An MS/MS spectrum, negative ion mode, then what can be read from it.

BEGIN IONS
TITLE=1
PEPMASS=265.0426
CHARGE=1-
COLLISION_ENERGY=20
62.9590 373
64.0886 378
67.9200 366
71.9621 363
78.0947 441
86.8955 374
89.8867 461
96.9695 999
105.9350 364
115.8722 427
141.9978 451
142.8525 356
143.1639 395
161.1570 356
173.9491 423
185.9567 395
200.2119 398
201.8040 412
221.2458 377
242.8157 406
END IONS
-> Reads as inorganic or metal-containing ion. Observed at 7.9 min.

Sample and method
Sample origin: Mus musculus
Acquired on: Thermo Scientific Orbitrap Fusion
Study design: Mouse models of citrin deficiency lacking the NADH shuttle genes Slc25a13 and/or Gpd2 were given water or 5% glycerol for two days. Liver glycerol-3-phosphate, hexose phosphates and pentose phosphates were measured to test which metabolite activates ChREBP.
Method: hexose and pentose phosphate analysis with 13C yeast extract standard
Time: 2 days
Genotype: Gpd2 knockout
Material: liver
Treatment: water (control)
Project: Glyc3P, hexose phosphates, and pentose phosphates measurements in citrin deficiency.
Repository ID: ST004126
